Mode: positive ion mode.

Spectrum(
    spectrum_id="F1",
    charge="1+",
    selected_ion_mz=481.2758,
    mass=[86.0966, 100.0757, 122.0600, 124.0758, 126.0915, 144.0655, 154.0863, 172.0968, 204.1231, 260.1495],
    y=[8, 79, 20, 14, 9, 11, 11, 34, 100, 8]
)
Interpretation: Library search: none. Tentative formulas, best first: C21H41N2O10+ (93% of fragment height). If C21H41N2O10+: main product ions: 260.1495 C12H22NO5+, 204.1231 C9H18NO4+, 172.0968 C8H14NO3+, 154.0863 C8H12NO2+, 144.0655 C6H10NO3+, 126.0915 C7H12NO+, 124.0758 C7H10NO+, 122.0600 C7H8NO+, 100.0757 C5H10NO+, 86.0966 C5H12N+. Observed at 4.0 min.

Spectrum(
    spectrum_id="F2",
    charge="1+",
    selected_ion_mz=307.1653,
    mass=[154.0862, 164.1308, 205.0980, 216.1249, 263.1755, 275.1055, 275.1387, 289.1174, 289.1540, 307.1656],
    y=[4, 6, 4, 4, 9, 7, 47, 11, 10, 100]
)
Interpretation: Best ion formula, uncertain: C16H23N2O4+. (p = 0.82). Observed at 4.0 min.
Annotated peaks: 307.1656: precursor | 289.1540: C16H21N2O3+ | 275.1387: C15H19N2O3+ | 263.1755: C15H23N2O2+ | 205.0980: C11H13N2O2+ | 164.1308: C10H16N2+• | 154.0862: C8H12NO2+

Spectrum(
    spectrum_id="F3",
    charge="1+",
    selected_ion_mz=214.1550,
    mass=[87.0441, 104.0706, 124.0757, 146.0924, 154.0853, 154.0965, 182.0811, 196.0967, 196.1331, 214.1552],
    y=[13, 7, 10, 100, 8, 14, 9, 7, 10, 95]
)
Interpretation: Best ion formula, uncertain: C10H20N3O2+. This spectrum alone may not be enough to confirm it. (p = 0.84). Observed at 4.0 min.
Chance of each structure for C10H19N3O2 [M+H]+: 15% CC(C)=CCNC(N)=NCCCC(=O)O | 7% N-(3-carboxypropyl)-N-(3-methyl-2-butenyl) guanidine, CC(C)=CCN(CCCC(=O)O)C(=N)N | 4% CC(C)=CCOC(=O)CCCN=C(N)N (in silico) | 74% other
Annotated peaks: 214.1552: precursor | 154.0853: C8H12NO2+ | 146.0924: C5H12N3O2+ | 124.0757: C7H10NO+ | 104.0706: C4H10NO2+ | 87.0441: C4H7O2+

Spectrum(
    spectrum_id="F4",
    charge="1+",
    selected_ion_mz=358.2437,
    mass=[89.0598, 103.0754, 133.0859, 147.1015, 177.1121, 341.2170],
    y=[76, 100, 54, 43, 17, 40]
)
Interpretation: [M+NH4]+ of C15H32O8, probably COCCOCCOCCOCCOCCOCCOCCO. (p = 0.76). Observed at 4.0 min.
Chance of each structure for C15H32O8 [M+NH4]+: 76% COCCOCCOCCOCCOCCOCCOCCO | 24% other
Annotated peaks: 341.2170: C15H33O8+ | 177.1121: C8H17O4+ | 147.1015: C7H15O3+ | 133.0859: C6H13O3+ | 103.0754: C5H11O2+ | 89.0598: C4H9O2+

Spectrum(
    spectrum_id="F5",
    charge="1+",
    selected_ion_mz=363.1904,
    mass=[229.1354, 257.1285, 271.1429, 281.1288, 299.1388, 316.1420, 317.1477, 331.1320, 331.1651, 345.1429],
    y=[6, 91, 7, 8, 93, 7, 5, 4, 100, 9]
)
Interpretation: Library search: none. Tentative formulas, best first: C15H33NaO6P+ (68% of fragment height). Neutral losses: CH4O to 331.1651. Observed at 4.0 min.

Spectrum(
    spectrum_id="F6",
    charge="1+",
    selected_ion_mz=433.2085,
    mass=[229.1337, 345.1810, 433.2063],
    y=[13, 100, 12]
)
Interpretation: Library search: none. Tentative formulas, best first: C21H29N4O6+ (81% of fragment height). Top candidate: [M+H]+ of C21H28N4O6. If C21H29N4O6+: peaks explained: 345.1810 C19H25N2O4+, 229.1337 C14H17N2O+. Observed at 3.9 min.

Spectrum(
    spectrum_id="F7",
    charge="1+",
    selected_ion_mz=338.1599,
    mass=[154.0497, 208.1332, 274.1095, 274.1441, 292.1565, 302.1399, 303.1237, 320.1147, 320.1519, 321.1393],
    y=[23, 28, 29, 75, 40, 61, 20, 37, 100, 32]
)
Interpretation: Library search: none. Formula: undetermined. Neutral losses: H2O + NH3 to 303.1237, CH2O2 + H2O to 274.1441. Fragments with one fitting formula: 154.0497 C7H8NO3+. Observed at 3.9 min.

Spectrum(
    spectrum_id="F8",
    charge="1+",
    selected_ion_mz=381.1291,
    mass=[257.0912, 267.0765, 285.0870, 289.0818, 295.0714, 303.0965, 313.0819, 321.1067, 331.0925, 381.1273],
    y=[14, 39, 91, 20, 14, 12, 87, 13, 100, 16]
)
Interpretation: C17H21N2O8+; most likely C17H20N2O8 as [M+H]+. No structure assigned. (p = 0.87). Observed at 4.0 min.
Annotated peaks: 381.1273: precursor | 331.0925: C16H15N2O6+ | 313.0819: C16H13N2O5+ | 295.0714: C16H11N2O4+ | 289.0818: C14H13N2O5+ | 285.0870: C15H13N2O4+ | 267.0765: C15H11N2O3+ | 257.0912: C14H13N2O3+

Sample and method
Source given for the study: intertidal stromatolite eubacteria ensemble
Acquired on: Q Exactive
Study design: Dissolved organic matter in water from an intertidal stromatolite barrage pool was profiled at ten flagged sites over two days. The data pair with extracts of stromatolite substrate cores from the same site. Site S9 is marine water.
Sample metadata: setting: stromatolite barrage pool; site: S10; material: pool water (dissolved organic matter); method: C18 reverse phase, positive ESI, Q Exactive
Data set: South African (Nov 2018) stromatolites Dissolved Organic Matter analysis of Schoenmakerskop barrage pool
